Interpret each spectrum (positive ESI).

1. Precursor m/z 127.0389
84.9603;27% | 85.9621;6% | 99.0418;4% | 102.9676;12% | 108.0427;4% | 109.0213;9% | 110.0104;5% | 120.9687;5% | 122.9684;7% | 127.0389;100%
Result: Ion formula probably C6H7O3+. The call may need more than this one scan. RT = 1.3 min

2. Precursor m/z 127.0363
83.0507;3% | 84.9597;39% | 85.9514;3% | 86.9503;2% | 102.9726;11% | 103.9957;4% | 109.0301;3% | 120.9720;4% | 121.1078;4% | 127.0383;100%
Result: Likely inorganic or metal-containing ion. A better scan would help confirm this. (p = 0.72). RT = 1.3 min

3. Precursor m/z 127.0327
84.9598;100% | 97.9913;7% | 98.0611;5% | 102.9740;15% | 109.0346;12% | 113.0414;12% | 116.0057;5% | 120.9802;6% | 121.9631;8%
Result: Likely inorganic or metal-containing ion. (p = 0.80). RT = 1.4 min

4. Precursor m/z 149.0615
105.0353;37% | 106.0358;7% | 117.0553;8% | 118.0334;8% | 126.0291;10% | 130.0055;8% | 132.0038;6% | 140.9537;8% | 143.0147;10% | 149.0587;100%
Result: No confident match or formula. RT = 1.4 min

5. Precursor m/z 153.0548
82.0353;5% | 97.9920;5% | 107.0494;100% C7H7O+ | 108.0513;18% | 110.0120;6% | 119.0231;7% | 121.0339;6% | 130.0331;6% | 138.9646;5% | 143.0477;5%
Result: Likely formula C8H8O3 ([M+H]+, ion C8H9O3+). A better scan would help confirm this. (p = 0.71). RT = 1.5 min

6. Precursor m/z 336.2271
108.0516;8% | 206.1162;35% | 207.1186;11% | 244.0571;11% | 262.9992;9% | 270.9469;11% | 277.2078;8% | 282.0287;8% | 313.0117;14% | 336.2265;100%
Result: Ion formula probably C18H30N3O3+. A better scan would help confirm this. RT = 1.7 min

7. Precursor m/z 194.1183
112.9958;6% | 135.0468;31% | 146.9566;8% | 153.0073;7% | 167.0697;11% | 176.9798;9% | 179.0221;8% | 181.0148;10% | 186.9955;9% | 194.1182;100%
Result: The ion is C11H16NO2+. A better scan would help confirm this. RT = 1.7 min

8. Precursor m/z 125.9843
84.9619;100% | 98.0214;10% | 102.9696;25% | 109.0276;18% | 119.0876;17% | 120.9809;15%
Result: Reads as calcium adduct ion (CaC3H4NO2+). (p = 0.89). RT = 1.9 min

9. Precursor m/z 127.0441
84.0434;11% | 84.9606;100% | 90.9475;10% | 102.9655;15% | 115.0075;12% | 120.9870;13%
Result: Likely inorganic or metal-containing ion. (p = 0.80). RT = 2.1 min

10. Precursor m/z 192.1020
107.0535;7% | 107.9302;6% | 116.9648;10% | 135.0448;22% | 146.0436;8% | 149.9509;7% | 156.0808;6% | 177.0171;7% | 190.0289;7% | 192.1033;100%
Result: Ion formula probably C11H14NO2+. RT = 2.1 min

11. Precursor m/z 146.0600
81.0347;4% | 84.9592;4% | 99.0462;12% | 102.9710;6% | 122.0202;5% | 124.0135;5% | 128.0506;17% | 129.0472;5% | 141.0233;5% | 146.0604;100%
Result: The ion is C9H8NO+. Possibly formed in the source. RT = 2.2 min

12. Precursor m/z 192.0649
128.0497;6% C9H6N+ | 146.0603;100% C9H8NO+ | 147.0659;6% | 174.0557;54% C10H8NO2+ | 192.0659;13% C10H10NO3+ (precursor)
Result: Tentatively (2-oxo-2,3-dihydro-1H-indol-3-yl)acetic acid, O=C(O)CC1C(O)=Nc2ccccc21 (C10H9NO3, [M+H]+). A better scan would help confirm this. (p = 0.54). RT = 2.2 min.
Structure candidates for C10H9NO3 [M+H]+, most likely first: 0.54 (2-oxo-2,3-dihydro-1H-indol-3-yl)acetic acid, O=C(O)CC1C(O)=Nc2ccccc21; 0.04 5-hydroxyindole-3-acetic acid, O=C(O)Cc1c[nH]c2ccc(O)cc12; 0.42 not listed

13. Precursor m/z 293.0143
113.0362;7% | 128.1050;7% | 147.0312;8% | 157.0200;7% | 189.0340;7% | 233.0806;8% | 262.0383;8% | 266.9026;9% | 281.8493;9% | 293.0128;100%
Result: Ion formula probably C9H10N4NaO2S2+. A better scan would help confirm this. RT = 2.2 min

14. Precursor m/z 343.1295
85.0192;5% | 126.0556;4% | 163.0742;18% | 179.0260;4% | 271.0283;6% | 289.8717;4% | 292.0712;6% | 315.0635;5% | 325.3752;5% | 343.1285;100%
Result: Ion formula probably C18H19N2O5+. A better scan would help confirm this. RT = 2.3 min

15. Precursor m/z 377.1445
172.0933;15% | 204.1007;5% | 217.0728;5% C10H9N4O2+ | 243.0880;45% | 281.0083;5% | 320.0337;6% | 331.2154;7% | 341.1566;5% | 354.8828;5% | 377.1433;100% C17H21N4O6+ (precursor)
Result: Tentatively Riboflavin, Cc1cc2nc3c(=O)[nH]c(=O)nc-3n(CC(O)C(O)C(O)CO)c2cc1C (C17H20N4O6, [M+H]+). (p = 0.58). RT = 2.3 min.
Structure candidates for C17H20N4O6 [M+H]+, most likely first: 0.58 Riboflavin, Cc1cc2nc3c(=O)[nH]c(=O)nc-3n(CC(O)C(O)C(O)CO)c2cc1C; 0.42 not listed

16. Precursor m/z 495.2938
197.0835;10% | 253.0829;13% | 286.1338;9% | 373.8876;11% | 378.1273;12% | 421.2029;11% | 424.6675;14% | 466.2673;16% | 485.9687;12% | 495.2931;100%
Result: Ion formula probably C28H39N4O4+. A better scan would help confirm this. RT = 2.3 min

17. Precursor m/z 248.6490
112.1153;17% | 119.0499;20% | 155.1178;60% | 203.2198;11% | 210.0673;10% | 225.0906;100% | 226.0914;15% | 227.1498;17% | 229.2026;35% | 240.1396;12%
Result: No annotation. RT = 2.4 min

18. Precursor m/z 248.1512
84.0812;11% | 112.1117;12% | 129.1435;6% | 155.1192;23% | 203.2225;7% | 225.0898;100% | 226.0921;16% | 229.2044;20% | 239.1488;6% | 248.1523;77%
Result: Fragments with one fitting formula: 155.1192 C8H15N2O+, 112.1117 C7H14N+, 84.0812 C5H10N+. RT = 2.4 min

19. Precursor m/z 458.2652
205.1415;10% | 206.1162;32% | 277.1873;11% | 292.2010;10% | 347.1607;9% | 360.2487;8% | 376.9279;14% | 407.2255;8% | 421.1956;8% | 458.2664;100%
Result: The ion is C25H36N3O5+. A better scan would help confirm this. RT = 2.4 min

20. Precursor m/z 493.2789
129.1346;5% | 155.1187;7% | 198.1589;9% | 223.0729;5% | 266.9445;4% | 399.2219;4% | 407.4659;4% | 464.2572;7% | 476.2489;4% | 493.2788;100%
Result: Ion formula probably C28H37N4O4+. A better scan would help confirm this. RT = 2.5 min

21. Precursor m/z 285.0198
92.0511;14% | 108.0437;8% C6H6NO+ | 130.0191;5% | 156.0114;100% C6H6NO2S+ | 157.0163;10% | 283.1557;4% | 285.0204;36% C10H10ClN4O2S+ (precursor)
Result: [M+H]+ of C10H9ClN4O2S, probably Sulfachloropyridazine, Nc1ccc(S(=O)(=O)Nc2ccc(Cl)nn2)cc1. (p = 0.73). RT = 2.6 min.
Structure candidates for C10H9ClN4O2S [M+H]+, most likely first: 0.73 Sulfachloropyridazine, Nc1ccc(S(=O)(=O)Nc2ccc(Cl)nn2)cc1; 0.09 Sulfaclozine, Nc1ccc(S(=O)(=O)Nc2cncc(Cl)n2)cc1; 0.18 not listed

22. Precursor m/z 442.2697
205.1343;3% C12H17N2O+ | 206.1185;31% C12H16NO2+ | 207.1208;6% | 220.1333;2% C13H18NO2+ | 223.1450;3% C12H19N2O2+ | 277.1912;5% C16H25N2O2+ | 278.1946;2% | 294.2144;3% | 425.2421;3% C25H33N2O4+ | 442.2709;100% C25H36N3O4+ (precursor)
Result: Likely formula C25H35N3O4 ([M+H]+, ion C25H36N3O4+). (p = 0.86). RT = 2.6 min.
Structure candidates for C25H35N3O4 [M+H]+, most likely first: 0.11 NCCCCN(CCCNC(=O)CCc1ccc(O)cc1)C(=O)CCc1ccc(O)cc1 (in silico); 0.05 O=C(CCc1ccc(O)cc1)NCCCCNCCCNC(=O)CCc1ccc(O)cc1 (in silico); 0.84 not listed

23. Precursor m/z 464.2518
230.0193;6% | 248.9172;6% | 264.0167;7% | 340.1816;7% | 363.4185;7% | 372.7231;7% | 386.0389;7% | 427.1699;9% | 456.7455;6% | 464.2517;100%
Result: The ion is C25H35N3NaO4+. Another ion of the same compound would help confirm this. RT = 2.6 min

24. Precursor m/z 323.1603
83.0635;4% | 124.0768;9% C7H10NO+ | 136.0746;8% C8H10NO+ | 164.0689;48% | 165.0757;6% C6H13O5+ | 182.0813;100% C9H12NO3+ | 183.0863;15% | 221.0941;4% | 269.9382;4% | 323.1610;4% C16H23N2O5+ (precursor)
Result: Ion formula probably C16H23N2O5+. (p = 0.51). RT = 2.6 min

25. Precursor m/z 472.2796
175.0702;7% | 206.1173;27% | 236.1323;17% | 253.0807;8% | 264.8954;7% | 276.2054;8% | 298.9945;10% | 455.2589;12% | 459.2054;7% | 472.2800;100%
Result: Ion formula probably C26H38N3O5+. A better scan would help confirm this. RT = 2.7 min

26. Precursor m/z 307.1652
136.0780;32% | 138.0914;29% C8H12NO+ | 152.0746;11% | 164.0707;100% C9H10NO2+ | 170.0756;12% | 182.0803;41% C9H12NO3+ | 198.0125;11% | 203.0517;11% | 231.0105;12% | 305.2584;11%
Result: Ion formula probably C16H23N2O4+. (p = 0.61). RT = 2.8 min

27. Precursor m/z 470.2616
101.0704;51% C4H9N2O+ | 197.1279;43% C10H17N2O2+ | 242.1501;25% C11H20N3O3+ | 243.1278;54% | 260.1607;47% C11H22N3O4+ | 261.1685;24% | 339.1645;100% C15H23N4O5+ | 340.1537;28% | 341.1759;21% | 470.2613;21% C21H36N5O7+ (precursor)
Result: Ion formula probably C21H36N5O7+. (p = 0.60). RT = 2.8 min

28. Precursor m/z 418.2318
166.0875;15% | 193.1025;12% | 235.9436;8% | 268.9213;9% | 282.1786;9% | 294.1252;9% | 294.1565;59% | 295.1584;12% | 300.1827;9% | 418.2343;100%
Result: Ion formula probably C23H28N7O+. A better scan would help confirm this. RT = 2.9 min

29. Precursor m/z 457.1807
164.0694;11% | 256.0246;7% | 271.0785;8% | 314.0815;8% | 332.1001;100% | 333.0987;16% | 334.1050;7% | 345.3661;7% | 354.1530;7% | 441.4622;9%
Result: No confident match or formula. RT = 3.0 min

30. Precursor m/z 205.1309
145.9959;1% | 163.0184;1% | 178.0620;1% | 178.1196;15% C9H17NNaO+ | 179.1226;1% | 183.0141;1% | 183.0748;1% | 194.9857;1% | 196.1303;3% | 205.1313;100% C10H18N2NaO+ (precursor)
Result: The ion is C10H18N2NaO+. A better scan would help confirm this. (p = 0.92). RT = 3.0 min

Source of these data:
Sample origin: Homo sapiens
Instrument: impact
Preparation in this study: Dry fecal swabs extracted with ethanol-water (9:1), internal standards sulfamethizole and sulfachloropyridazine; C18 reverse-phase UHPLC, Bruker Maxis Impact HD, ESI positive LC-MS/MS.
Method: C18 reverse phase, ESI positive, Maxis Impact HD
Extract: ethanol-water (9:1)
Clinical group: healthy
Time: day 24
Material: feces
Study: Malawi Legume Study
